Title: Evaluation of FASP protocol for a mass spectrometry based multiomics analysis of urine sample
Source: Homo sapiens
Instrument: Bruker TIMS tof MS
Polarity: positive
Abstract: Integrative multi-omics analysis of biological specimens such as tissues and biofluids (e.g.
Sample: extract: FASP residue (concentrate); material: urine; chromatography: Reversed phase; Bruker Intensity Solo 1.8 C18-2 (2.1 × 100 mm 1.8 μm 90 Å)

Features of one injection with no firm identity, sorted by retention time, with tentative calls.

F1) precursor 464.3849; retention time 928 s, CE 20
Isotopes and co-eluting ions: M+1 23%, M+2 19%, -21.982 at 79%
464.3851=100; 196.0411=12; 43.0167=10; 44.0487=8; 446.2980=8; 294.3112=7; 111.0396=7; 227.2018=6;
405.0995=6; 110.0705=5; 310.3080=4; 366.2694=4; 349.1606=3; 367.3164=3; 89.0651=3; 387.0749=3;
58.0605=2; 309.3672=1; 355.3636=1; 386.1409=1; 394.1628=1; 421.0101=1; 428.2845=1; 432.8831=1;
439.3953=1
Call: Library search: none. Formula: undetermined. Fragments with one fitting formula: 110.0705 C5H8N3+, 44.0487 C2H6N+.

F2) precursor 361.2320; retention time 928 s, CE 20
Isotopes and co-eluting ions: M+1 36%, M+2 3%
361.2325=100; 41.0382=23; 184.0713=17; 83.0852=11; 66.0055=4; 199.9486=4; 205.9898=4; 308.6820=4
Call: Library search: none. Formula: undetermined. Fragments with one fitting formula: 83.0852 C6H11+, 41.0382 C3H5+.

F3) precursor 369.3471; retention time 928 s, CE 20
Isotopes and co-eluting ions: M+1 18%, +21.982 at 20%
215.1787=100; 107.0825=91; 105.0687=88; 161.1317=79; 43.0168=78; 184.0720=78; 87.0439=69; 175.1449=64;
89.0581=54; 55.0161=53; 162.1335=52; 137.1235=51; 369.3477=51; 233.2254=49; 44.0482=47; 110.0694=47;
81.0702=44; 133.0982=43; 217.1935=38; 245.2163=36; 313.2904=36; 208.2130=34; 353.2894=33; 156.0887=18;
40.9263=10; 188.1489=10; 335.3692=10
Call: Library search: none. Formula: undetermined. Fragments with one fitting formula: 161.1317 C12H17+, 105.0687 C8H9+, 87.0439 C4H7O2+.

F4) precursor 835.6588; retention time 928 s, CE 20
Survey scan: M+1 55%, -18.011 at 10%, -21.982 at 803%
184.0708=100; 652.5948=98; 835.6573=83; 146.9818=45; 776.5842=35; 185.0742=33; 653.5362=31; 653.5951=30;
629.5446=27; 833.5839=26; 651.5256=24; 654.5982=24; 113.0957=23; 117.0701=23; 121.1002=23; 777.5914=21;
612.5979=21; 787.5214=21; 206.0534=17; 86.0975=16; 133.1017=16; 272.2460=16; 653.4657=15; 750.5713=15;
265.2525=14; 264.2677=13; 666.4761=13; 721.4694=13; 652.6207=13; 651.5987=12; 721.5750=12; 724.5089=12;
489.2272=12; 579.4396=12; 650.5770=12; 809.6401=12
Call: Tentative composition C47H93N2NaO6P+.

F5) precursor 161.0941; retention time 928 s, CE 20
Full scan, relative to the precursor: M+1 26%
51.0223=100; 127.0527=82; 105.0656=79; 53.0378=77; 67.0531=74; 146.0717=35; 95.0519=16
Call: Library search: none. Formula: undetermined. Fragments with one fitting formula: 53.0378 C4H5+, 51.0223 C4H3+.

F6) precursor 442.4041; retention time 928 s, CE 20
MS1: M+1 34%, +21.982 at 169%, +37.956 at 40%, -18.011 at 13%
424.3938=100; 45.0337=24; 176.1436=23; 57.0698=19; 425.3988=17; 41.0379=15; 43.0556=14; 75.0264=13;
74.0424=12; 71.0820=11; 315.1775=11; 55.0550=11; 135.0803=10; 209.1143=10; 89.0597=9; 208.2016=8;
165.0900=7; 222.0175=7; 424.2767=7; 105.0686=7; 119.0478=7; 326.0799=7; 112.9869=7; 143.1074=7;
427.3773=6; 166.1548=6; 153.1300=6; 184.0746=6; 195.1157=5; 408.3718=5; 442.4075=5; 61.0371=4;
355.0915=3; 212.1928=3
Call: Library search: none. Formula candidates: C27H56NOS+, score 0.09. Mass differences fit H2O to 424.3938. Fragments with one fitting formula: 165.0900 C10H13O2+, 119.0478 C8H7O+, 57.0698 C4H9+, 45.0337 C2H5O+, 41.0379 C3H5+.

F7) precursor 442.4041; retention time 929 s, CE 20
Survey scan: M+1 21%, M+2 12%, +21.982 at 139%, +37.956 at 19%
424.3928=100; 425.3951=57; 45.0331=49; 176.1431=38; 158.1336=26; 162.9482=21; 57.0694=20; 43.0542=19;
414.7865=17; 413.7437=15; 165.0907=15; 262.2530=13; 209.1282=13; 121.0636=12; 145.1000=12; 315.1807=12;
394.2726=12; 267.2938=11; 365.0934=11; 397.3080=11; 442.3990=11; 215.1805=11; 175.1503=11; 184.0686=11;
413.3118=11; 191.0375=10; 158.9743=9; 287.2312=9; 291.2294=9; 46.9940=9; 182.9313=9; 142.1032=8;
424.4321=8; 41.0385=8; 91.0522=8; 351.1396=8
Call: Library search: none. Formula: undetermined. Fragments with one fitting formula: 145.1000 C11H13+, 121.0636 C8H9O+, 57.0694 C4H9+, 45.0331 C2H5O+, 43.0542 C3H7+, 41.0385 C3H5+.

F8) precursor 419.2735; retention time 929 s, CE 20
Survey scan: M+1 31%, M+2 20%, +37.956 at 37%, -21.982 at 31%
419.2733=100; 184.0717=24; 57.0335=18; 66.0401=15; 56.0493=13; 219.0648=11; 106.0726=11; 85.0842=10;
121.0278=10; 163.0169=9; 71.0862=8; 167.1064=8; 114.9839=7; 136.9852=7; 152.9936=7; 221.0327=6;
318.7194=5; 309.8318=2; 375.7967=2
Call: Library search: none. Formula: undetermined. Fragments with one fitting formula: 57.0335 C3H5O+, 56.0493 C3H6N+.

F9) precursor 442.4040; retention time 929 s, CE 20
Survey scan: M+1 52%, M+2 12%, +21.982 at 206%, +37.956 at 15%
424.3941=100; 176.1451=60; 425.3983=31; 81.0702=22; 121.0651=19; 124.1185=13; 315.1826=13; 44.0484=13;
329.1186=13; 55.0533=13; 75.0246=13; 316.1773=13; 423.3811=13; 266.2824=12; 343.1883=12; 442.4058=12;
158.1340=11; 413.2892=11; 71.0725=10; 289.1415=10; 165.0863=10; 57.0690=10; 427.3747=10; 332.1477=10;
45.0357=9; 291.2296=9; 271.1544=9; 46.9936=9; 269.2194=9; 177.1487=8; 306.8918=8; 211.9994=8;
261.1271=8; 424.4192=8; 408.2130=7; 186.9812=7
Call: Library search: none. Formula: undetermined. Mass differences fit H2O to 424.3941. Fragments with one fitting formula: 57.0690 C4H9+, 55.0533 C4H7+.

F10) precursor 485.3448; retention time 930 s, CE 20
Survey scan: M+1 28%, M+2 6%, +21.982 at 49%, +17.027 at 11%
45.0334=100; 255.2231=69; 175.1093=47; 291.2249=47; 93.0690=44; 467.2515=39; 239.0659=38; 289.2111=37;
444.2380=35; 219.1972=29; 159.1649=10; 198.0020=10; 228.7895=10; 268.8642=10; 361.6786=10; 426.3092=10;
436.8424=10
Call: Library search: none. Formula: undetermined. Fragments with one fitting formula: 93.0690 C7H9+, 45.0334 C2H5O+.

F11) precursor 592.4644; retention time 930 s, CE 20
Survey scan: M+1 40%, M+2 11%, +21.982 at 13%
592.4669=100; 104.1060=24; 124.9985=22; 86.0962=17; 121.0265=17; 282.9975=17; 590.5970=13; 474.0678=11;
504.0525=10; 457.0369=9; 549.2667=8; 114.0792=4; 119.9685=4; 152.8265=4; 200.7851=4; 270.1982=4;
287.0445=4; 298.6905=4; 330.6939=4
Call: A weak lead: LPC O-24:1, C32H66NO6P, [M+H]+.

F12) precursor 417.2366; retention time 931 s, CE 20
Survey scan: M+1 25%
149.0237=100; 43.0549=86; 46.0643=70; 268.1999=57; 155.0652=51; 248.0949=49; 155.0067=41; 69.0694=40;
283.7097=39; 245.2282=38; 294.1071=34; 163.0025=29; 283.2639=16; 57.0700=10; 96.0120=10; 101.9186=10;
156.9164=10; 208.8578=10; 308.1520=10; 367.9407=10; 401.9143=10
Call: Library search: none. Formula: undetermined. Fragments with one fitting formula: 69.0694 C5H9+, 57.0700 C4H9+, 46.0643 C2H8N+.

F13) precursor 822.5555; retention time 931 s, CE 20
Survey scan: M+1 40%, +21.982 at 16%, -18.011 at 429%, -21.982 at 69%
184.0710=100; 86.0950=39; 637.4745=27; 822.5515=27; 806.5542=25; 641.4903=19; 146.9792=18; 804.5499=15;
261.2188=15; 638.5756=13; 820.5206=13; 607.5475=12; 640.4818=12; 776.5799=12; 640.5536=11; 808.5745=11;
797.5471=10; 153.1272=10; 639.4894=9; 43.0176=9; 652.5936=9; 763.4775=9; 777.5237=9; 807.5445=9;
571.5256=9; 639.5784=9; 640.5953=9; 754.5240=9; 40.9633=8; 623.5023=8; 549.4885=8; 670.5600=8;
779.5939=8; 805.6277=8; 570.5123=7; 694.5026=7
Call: Likely formula C46H80NO9P ([M+H]+, ion C46H81NO9P+). Confidence 0.74.
Fragment ions: m/z 822.5515 C46H81NO9P+ (precursor); m/z 804.5499 C46H79NO8P+ (H2O lost); m/z 641.4903 C44H65O3+; m/z 640.4818 C40H67NO3P+; m/z 639.4894 C34H72O8P+; m/z 637.4745 C34H70O8P+; m/z 571.5256 C35H71O5+; m/z 261.2188 C18H29O+; m/z 184.0710 C5H15NO4P+; m/z 153.1272 C10H17O+; m/z 146.9792 C3HNO6+•; m/z 86.0950 C5H12N+; m/z 43.0176 C2H3O+

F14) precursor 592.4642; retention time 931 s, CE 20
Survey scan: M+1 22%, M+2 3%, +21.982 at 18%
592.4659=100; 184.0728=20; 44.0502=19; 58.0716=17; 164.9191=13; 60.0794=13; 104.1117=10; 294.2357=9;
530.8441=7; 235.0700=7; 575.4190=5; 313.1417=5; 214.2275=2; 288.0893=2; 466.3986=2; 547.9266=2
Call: Tentative composition C32H67NO6P+. This scan alone may not settle the call.

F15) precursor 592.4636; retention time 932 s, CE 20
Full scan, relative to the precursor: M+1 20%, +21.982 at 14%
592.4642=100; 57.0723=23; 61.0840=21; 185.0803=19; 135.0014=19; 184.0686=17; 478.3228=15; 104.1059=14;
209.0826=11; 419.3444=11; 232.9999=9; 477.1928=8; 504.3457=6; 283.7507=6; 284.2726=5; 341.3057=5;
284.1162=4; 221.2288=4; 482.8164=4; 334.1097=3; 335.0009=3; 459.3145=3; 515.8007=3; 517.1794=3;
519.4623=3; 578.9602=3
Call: Tentative composition C32H67NO6P+. This scan alone may not settle the call.
